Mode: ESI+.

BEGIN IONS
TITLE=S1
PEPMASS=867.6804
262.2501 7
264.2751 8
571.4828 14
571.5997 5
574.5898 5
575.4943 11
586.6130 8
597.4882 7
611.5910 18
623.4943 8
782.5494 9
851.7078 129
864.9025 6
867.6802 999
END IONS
Ion formula C53H96KO6+; adduct and structure open. Another ion of the same compound would help confirm this. RT 614 s.

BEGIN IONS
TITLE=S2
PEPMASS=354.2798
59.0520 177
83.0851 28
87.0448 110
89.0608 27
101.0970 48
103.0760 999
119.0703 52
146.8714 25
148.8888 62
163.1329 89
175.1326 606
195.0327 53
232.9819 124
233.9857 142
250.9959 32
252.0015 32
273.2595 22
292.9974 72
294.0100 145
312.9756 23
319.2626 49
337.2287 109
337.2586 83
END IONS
Fragments with one fitting formula: 163.1329 C8H19O3+, 119.0703 C5H11O3+, 87.0448 C4H7O2+. RT 476 s.

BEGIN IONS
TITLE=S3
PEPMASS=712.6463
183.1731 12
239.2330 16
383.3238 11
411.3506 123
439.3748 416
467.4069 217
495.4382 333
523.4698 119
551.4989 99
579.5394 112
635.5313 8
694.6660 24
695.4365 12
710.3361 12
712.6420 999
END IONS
Best ion formula, uncertain: C43H86NO6+. This scan alone may not settle the call. RT 573 s.

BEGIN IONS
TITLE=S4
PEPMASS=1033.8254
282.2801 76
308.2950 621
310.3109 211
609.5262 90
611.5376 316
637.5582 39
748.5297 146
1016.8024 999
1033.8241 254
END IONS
Best ion formula, uncertain: C61H114N2O8P+. RT 521 s.
Annotated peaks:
1033.8241: C61H114N2O8P+ (precursor)
1016.8024: C61H111NO8P+
748.5297: C43H75NO7P+
310.3109: C20H40NO+
308.2950: C20H38NO+
282.2801: C18H36NO+
Candidates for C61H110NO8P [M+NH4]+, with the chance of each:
CCC=CCC=CCC=CCC=CCC=CCCCCCCCCCCCCCCCCCCCCCC(=O)OCC(O)COP(=O)(O)OCCNC(=O)CCCCCCCCCC=CCCCCCC (14%)
CCCCC=CCCCCCCCCCCCCOCC(COP(=O)(O)OCCNC(=O)CCCCCCCCCC=CCCCCCC)OC(=O)CCCC=CCC=CCC=CCC=CCCCCC (12%)
other (74%)

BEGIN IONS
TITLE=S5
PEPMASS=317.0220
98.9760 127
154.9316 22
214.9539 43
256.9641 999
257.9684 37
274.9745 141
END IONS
Reads as inorganic or metal-containing ion. RT 1126 s.

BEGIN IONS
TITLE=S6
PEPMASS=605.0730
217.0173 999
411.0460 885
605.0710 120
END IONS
Formula candidates: C18H27N2O17P2+ 0.10. RT 968 s.

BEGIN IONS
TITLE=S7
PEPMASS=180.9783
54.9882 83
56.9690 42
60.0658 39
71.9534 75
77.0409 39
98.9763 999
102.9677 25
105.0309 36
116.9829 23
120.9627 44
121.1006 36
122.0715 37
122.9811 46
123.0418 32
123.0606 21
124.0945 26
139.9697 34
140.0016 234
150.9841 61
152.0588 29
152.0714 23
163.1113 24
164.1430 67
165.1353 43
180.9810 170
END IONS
Reads as inorganic or metal-containing ion. RT 522 s.

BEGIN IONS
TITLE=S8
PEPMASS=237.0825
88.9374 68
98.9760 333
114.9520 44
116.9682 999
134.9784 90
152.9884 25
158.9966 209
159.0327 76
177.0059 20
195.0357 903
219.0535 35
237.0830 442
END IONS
Probably not a sample metabolite as such: calcium adduct ion, CaC8H21O3S+. RT 1117 s.

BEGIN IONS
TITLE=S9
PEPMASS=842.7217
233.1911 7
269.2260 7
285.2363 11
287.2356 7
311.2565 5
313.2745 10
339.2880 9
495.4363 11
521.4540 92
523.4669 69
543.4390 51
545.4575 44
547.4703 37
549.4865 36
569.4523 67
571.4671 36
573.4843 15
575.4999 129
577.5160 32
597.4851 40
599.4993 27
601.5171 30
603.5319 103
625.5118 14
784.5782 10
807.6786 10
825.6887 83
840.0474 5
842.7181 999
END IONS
Ion formula C53H96NO6+; adduct and structure open. RT 597 s.
Annotated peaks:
842.7181: C53H96NO6+ (precursor)
625.5118: C40H67NO4+•
603.5319: C39H71O4+
601.5171: C39H69O4+
597.4851: C39H65O4+
577.5160: C37H69O4+
549.4865: C35H65O4+
547.4703: C35H63O4+
545.4575: C35H61O4+
543.4390: C35H59O4+
521.4540: C33H61O4+
339.2880: C21H39O3+
313.2745: C19H37O3+
311.2565: C19H35O3+
287.2356: C20H31O+
269.2260: C20H29+
233.1911: C16H25O+

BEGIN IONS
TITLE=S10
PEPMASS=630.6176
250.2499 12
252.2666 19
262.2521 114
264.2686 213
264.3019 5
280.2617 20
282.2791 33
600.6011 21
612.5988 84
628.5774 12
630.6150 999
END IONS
Best ion formula, uncertain: C42H80NO2+. The call may need more than this one scan. RT 515 s.
Annotated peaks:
630.6150: C42H80NO2+ (precursor)
282.2791: C18H36NO+
264.2686: C18H34N+
262.2521: C18H32N+

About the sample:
Species: Homo sapiens
Study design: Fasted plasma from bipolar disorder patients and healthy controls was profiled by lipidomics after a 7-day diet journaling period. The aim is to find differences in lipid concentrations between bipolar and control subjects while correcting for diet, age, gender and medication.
Clinical group: healthy control
Method: positive mode QTOF
Material: fasted plasma
Project: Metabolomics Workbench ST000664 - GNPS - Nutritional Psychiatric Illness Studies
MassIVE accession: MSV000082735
